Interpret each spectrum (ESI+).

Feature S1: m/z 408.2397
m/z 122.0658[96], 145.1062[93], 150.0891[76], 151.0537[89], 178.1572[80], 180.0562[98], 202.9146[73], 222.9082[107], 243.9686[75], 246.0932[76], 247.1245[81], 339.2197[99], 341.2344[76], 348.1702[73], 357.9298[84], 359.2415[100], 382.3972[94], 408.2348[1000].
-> Ion formula C20H35NNaO6+; adduct and structure open. This ion alone may not settle the call. tR 6.4 min.

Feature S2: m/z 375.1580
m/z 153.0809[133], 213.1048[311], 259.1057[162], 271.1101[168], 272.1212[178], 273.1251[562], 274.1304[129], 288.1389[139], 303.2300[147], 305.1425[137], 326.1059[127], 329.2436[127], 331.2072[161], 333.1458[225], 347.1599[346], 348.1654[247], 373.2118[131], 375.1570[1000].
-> Losses from the precursor: CO to 347.1599, C2H2O to 333.1458, C6H10O5 to 213.1048. tR 6.5 min.

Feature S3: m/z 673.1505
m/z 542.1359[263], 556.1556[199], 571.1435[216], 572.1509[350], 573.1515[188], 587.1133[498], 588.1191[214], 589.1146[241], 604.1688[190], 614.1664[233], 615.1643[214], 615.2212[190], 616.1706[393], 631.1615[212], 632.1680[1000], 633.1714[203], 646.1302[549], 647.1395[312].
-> Losses from the precursor: HCN to 646.1302. tR 7.7 min.

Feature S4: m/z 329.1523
m/z 141.0241[196], 211.0871[423] C13H11N2O+, 225.1025[249] C14H13N2O+, 226.1103[431], 227.1148[467], 241.1398[246], 247.0653[170], 251.1203[177] C16H15N2O+ (C2H6O3 lost), 252.0546[170], 252.1210[218] C13H18NO4+ (C5H3N lost), 258.9351[170], 283.1413[225] C17H19N2O2+ (CH2O2 lost), 284.1279[246] C17H18NO3+ (CH3NO lost), 286.1313[359], 301.1555[1000] C17H21N2O3+ (CO lost), 302.1562[438], 327.1886[232], 329.1498[631] C18H21N2O4+ precursor.
-> Tentative composition C18H21N2O4+. tR 8.3 min.

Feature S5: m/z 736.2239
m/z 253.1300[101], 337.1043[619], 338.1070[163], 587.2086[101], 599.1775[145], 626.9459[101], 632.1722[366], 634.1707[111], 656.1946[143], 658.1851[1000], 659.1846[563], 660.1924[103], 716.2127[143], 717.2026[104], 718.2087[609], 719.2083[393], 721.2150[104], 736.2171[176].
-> Losses from the precursor: H2O to 718.2087, HF to 716.2127. tR 8.4 min.

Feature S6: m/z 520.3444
m/z 184.0737[1000], 185.0821[112] C9H13O4+, 185.2141[131], 210.1851[122] C13H24NO+, 259.1625[142], 279.9160[167], 296.2189[124] C17H30NO3+, 335.0943[112], 382.0512[131], 437.0394[127], 450.2347[118], 452.8609[116], 454.9257[114], 460.3325[116], 474.0412[137], 475.1468[135], 478.1970[148], 499.3323[112].
-> Tentatively the lipid LPC 18:2 (C26H50NO7P, [M+H]+). This scan alone may not settle the call. tR 8.7 min.

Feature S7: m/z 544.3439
m/z 125.0049[226], 136.9323[81], 171.0834[94], 184.0729[1000] C5H15NO4P+, 185.0672[104], 245.1545[103] C16H21O2+, 267.2665[94] C18H35O+, 279.8760[81], 297.9167[93], 332.0559[90], 391.1606[116], 392.8864[78], 454.9724[93], 455.4776[93], 493.1523[87], 498.7721[80], 527.1112[80], 544.3377[253] C28H51NO7P+ precursor.
-> C28H51NO7P+; most likely C28H50NO7P as [M+H]+. No structure assigned. This scan alone may not settle the call. tR 8.7 min.

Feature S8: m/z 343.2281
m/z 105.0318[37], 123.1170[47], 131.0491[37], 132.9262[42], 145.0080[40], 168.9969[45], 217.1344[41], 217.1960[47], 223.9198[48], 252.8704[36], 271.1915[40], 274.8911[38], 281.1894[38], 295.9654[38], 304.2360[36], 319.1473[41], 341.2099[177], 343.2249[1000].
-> Tentative composition C20H32NaO3+. This ion alone may not settle the call. tR 9.0 min.

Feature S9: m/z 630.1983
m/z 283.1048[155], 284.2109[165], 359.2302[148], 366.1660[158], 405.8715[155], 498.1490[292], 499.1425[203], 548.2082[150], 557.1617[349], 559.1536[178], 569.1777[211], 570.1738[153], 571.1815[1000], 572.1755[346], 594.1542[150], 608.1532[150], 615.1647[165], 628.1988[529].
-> Losses from the precursor: C2H4O2 to 570.1738, C5H8O4 to 498.1490. tR 9.0 min.

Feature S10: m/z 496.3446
m/z 104.1087[99], 142.0302[99], 163.0124[86], 184.0729[930] C5H15NO4P+, 185.0820[82] C9H13O4+, 240.1020[94], 243.0774[83], 266.8437[90], 334.9777[82], 341.1433[94], 348.0702[107], 388.0573[118], 447.1825[94], 448.1468[96], 478.3390[118], 479.3378[131], 481.3136[77], 496.3397[1000] C24H51NO7P+ precursor.
-> Tentative composition C24H51NO7P+. tR 9.1 min.

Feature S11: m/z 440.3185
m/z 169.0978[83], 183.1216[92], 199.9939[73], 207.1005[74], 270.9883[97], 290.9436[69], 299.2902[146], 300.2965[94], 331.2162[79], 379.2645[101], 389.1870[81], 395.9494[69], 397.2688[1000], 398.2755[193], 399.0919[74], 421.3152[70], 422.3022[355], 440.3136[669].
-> Losses from the precursor: H2O to 422.3022. tR 9.2 min.

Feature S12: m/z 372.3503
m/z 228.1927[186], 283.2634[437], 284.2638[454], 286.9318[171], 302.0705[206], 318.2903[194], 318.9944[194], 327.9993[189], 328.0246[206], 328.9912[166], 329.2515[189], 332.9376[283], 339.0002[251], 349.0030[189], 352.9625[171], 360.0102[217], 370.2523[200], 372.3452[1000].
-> Tentative composition C22H46NO3+. This scan alone may not settle the call. Some main peaks are unassigned, so the spectrum may be mixed. tR 9.7 min.

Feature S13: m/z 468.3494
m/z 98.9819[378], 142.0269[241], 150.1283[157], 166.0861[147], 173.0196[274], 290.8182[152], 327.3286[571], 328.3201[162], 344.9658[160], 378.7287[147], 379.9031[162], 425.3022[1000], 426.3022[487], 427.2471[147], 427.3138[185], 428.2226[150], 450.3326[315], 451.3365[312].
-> Tentative composition C23H51NO6P+. This scan alone may not settle the call. tR 10.2 min.

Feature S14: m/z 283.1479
m/z 174.9077[109], 177.1308[107], 196.1122[107] C14H14N+ (C3H5NO2 lost), 196.8878[107], 211.0862[113] C13H11N2O+ (C4H8O lost), 211.1065[107], 223.1432[103], 223.1848[130], 225.0992[415] C14H13N2O+ (C3H6O lost), 226.1045[150], 239.1255[130], 241.8751[109], 253.0947[1000] C15H13N2O2+ (C2H6 lost), 254.1009[126], 255.1573[154], 269.1194[107], 280.1792[103], 281.1912[128].
-> Tentative composition C17H19N2O2+. This scan alone may not settle the call. tR 10.4 min.

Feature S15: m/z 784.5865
m/z 120.9690[62] C2H2O4P+, 134.9993[117], 146.9827[119] C4H4O4P+, 184.0724[1000] C5H15NO4P+, 185.0745[185], 240.9691[61], 264.2623[63], 266.9543[63], 308.1887[70], 362.9325[77], 430.9161[66], 447.9026[66], 472.3124[63] C25H47NO5P+, 599.4927[181], 602.3466[65], 724.5343[63] C41H75NO7P+ (C3H8O lost), 782.5586[103], 784.5872[143] C44H83NO8P+ precursor.
-> C44H83NO8P+; most likely C44H82NO8P as [M+H]+. No structure assigned. Likely class: Glycerophospholipids. tR 12.7 min.

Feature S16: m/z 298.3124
m/z 109.1049[48], 184.8907[42], 194.1108[36], 203.1956[54], 214.9728[40], 238.2552[40], 238.2828[35], 239.2330[47], 252.8769[34], 255.7141[31], 256.2625[1000] C16H34NO+ (C3H6 lost), 257.2668[274], 258.9801[41].
-> C19H40NO+; most likely C19H39NO as [M+H]+. No structure assigned. This scan alone may not settle the call. tR 12.7 min.
Ranked candidates for C19H39NO [M+H]+: Palmitoylisopropylamide, CCCCCCCCCCCCCCCC(=O)NC(C)C 11% | other 89%

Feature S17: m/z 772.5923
m/z 184.0733[1000], 185.0740[113], 202.9913[101], 216.9849[120], 365.1462[132], 403.1698[104], 430.9326[95], 458.3407[108] C25H49NO4P+, 473.7554[92], 589.5210[92] C38H69O4+, 601.4726[93], 632.6095[93], 635.5762[102] C37H80O5P+, 645.5947[92], 728.3104[102], 768.5139[92], 769.5660[99], 772.5876[300] C43H83NO8P+ precursor.
-> Tentative composition C43H83NO8P+. tR 13.0 min.

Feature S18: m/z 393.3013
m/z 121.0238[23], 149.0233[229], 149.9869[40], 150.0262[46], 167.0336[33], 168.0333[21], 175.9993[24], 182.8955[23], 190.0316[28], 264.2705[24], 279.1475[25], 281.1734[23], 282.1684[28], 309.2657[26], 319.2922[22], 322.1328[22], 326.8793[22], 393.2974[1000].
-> Tentative composition C22H42NaO4+. This scan alone may not settle the call. tR 13.3 min.

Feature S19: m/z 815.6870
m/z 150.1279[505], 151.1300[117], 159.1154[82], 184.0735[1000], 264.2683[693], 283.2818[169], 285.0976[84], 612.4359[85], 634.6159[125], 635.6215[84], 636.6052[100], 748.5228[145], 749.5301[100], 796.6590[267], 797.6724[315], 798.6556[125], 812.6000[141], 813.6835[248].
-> Losses from the precursor: NH3 to 798.6556, H2O to 797.6724. By mass alone: 150.1279 C10H16N+. tR 13.7 min.

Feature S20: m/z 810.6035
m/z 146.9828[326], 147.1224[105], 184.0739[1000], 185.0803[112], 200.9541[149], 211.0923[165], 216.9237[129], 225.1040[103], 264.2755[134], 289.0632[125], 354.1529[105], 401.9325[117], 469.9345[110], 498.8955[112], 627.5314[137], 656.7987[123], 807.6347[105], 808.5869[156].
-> Likely the lipid PC 38:4 (C46H84NO8P, [M+H]+). tR 14.5 min.

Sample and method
Species: Streptococcus vestibularis
Acquired on: maXis
Material: biofilm extract
Title: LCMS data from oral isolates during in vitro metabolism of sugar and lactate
